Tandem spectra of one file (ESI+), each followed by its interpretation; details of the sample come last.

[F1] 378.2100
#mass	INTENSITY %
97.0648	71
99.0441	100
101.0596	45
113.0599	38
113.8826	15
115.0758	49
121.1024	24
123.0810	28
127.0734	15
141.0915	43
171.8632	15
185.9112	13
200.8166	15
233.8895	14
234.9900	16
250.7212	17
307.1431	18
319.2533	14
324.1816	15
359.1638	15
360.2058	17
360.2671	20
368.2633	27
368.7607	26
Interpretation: Low-mass fragments fit 141.0915 C8H13O2+, 123.0810 C8H11O+, 121.1024 C9H13+, 115.0758 C6H11O2+. Candidate ion formulas, none certain: C21H32NO3S+ (score 0.32, explains 52%). tR 17.7 min.

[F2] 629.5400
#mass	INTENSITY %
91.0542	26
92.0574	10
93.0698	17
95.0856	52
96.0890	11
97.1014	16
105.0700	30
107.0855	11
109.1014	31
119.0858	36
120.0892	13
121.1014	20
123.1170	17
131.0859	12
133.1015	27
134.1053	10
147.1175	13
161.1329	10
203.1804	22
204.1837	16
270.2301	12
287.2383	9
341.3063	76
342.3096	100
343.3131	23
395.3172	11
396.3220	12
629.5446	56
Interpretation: Low-mass fragments fit 161.1329 C12H17+, 147.1175 C11H15+, 133.1015 C10H13+, 131.0859 C10H11+, 123.1170 C9H15+, 121.1014 C9H13+, 119.0858 C9H11+, 109.1014 C8H13+, 107.0855 C8H11+, 105.0700 C8H9+, 97.1014 C7H13+, 95.0856 C7H11+, 93.0698 C7H9+, 91.0542 C7H7+. Commonly read as 91.0542 (benzyl or tropylium), though other structures fit. tR 17.1 min.

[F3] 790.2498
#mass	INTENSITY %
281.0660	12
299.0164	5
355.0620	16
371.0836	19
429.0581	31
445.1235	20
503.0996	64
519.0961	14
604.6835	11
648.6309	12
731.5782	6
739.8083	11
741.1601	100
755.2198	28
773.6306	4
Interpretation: Likely siloxane background ion. This scan alone may not settle the call. tR 17.3 min.

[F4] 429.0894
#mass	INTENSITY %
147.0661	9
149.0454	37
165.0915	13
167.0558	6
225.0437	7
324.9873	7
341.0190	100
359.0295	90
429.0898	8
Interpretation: Likely siloxane background ion. tR 16.5 min.

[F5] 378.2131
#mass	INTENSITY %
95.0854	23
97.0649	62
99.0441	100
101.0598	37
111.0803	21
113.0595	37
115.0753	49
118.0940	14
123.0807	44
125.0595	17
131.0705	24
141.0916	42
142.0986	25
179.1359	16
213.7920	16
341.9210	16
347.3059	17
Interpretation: Ion formula probably C17H32NO8+. This spectrum alone may not be enough to confirm it. tR 16.8 min.
Peak assignments: 95.0854: C7H11+; 97.0649: C6H9O+; 99.0441: C5H7O2+; 101.0598: C5H9O2+; 111.0803: C7H11O+; 113.0595: C6H9O2+; 115.0753: C6H11O2+; 123.0807: C8H11O+; 125.0595: C7H9O2+; 131.0705: C6H11O3+; 141.0916: C8H13O2+

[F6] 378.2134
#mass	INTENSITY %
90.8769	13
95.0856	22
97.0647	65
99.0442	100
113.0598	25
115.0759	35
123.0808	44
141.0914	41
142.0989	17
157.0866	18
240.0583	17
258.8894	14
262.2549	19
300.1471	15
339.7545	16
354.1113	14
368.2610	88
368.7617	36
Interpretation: Low-mass fragments fit 157.0866 C8H13O3+, 115.0759 C6H11O2+, 95.0856 C7H11+. tR 17.4 min.

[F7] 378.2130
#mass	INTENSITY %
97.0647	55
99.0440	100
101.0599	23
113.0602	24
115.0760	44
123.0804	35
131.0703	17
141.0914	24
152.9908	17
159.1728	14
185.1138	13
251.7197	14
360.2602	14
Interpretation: Ion formula probably C17H32NO8+. This spectrum alone may not be enough to confirm it. tR 17.0 min.
Peak assignments: 97.0647: C6H9O+; 99.0440: C5H7O2+; 101.0599: C5H9O2+; 113.0602: C6H9O2+; 115.0760: C6H11O2+; 123.0804: C8H11O+; 131.0703: C6H11O3+; 141.0914: C8H13O2+

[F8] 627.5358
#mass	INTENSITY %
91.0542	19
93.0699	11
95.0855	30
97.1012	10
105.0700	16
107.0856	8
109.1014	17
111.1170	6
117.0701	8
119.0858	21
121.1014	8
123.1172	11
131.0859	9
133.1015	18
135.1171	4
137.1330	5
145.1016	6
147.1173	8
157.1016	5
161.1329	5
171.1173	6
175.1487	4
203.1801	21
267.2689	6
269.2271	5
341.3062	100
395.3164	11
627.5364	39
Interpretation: Ion formula probably C41H71O4+. tR 17.0 min.
Peak assignments: 91.0542: C7H7+; 93.0699: C7H9+; 95.0855: C7H11+; 97.1012: C7H13+; 105.0700: C8H9+; 107.0856: C8H11+; 109.1014: C8H13+; 111.1170: C8H15+; 117.0701: C9H9+; 119.0858: C9H11+; 121.1014: C9H13+; 123.1172: C9H15+; 131.0859: C10H11+; 133.1015: C10H13+; 135.1171: C10H15+; 137.1330: C10H17+; 145.1016: C11H13+; 147.1173: C11H15+; 157.1016: C12H13+; 161.1329: C12H17+; 171.1173: C13H15+; 175.1487: C13H19+; 203.1801: C15H23+; 267.2689: C18H35O+; 269.2271: C20H29+; 341.3062: C21H41O3+; 395.3164: C24H43O4+; 627.5364: C41H71O4+ precursor

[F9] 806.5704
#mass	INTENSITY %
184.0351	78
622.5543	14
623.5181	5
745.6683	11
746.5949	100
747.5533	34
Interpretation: Ion formula probably C46H81NO8P+. This scan alone may not settle the call. tR 17.8 min.

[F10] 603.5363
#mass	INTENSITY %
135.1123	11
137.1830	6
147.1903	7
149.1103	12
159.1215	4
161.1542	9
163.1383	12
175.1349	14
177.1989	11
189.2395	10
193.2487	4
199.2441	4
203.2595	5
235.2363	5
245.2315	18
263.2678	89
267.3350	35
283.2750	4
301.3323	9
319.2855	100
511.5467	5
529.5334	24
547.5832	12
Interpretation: Ion formula probably C39H71O4+. tR 17.3 min.

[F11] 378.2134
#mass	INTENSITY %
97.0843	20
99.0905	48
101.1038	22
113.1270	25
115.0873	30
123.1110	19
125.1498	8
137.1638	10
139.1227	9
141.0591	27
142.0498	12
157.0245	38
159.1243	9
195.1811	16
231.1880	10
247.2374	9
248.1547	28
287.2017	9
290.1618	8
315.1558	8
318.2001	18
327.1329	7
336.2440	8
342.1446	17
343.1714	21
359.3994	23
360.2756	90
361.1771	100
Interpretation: Low-mass fragments fit 159.1243 C6H15N4O+, 142.0498 C6H8NO3+, 139.1227 C8H15N2+, 115.0873 C5H11N2O+. tR 17.4 min.

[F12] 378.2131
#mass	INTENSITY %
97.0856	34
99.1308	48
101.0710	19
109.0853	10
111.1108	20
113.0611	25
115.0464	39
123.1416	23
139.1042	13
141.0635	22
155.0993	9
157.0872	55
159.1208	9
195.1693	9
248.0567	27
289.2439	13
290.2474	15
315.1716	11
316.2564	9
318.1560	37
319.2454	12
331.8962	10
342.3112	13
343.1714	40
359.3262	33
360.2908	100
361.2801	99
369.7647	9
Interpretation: Low-mass fragments fit 157.0872 C8H13O3+, 101.0710 C4H9N2O+. tR 16.8 min.

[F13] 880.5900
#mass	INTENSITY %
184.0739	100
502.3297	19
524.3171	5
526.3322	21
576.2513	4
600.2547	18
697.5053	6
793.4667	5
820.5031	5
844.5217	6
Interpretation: Ion formula probably C45H87NO13P+. This scan alone may not settle the call. tR 17.4 min.
Peak assignments: 184.0739: C5H15NO4P+; 502.3297: C26H49NO6P+

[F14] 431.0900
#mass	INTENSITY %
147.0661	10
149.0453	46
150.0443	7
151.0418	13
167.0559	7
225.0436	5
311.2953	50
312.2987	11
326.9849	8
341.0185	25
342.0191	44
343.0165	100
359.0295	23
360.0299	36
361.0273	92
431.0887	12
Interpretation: Likely metal adduct ion. tR 16.4 min.

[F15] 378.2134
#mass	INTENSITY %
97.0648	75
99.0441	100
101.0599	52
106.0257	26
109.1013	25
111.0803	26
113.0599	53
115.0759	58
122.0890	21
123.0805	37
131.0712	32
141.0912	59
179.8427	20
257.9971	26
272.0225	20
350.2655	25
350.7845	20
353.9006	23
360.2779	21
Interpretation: Ion formula probably C17H32NO8+. This spectrum alone may not be enough to confirm it. tR 16.6 min.
Peak assignments: 97.0648: C6H9O+; 99.0441: C5H7O2+; 101.0599: C5H9O2+; 109.1013: C8H13+; 111.0803: C7H11O+; 113.0599: C6H9O2+; 115.0759: C6H11O2+; 123.0805: C8H11O+; 131.0712: C6H11O3+; 141.0912: C8H13O2+

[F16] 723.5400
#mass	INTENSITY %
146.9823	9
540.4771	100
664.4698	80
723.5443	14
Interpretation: A weak lead: SM 34:2;O2, C39H77N2O6P, [M+Na]+. tR 16.4 min.
Peak assignments: 146.9823: C2H5NaO4P+; 664.4698: C36H68NNaO6P+ (C3H9N lost); 723.5443: C39H77N2NaO6P+ precursor

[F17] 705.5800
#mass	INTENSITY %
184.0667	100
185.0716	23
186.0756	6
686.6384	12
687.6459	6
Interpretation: Ion formula probably C40H82O7P+. This scan alone may not settle the call. Much of the strong signal is not assigned to this ion. tR 18.3 min.

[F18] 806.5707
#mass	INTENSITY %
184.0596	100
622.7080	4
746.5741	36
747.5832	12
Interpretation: Ion formula probably C46H81NO8P+. This scan alone may not settle the call. tR 17.4 min.

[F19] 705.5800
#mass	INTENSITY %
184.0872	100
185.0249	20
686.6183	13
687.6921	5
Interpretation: Ion formula probably C40H82O7P+. This scan alone may not settle the call. tR 18.1 min.

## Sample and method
Organism or sample type: Homo sapiens
Acquired on: LTQ Velos ETD
Study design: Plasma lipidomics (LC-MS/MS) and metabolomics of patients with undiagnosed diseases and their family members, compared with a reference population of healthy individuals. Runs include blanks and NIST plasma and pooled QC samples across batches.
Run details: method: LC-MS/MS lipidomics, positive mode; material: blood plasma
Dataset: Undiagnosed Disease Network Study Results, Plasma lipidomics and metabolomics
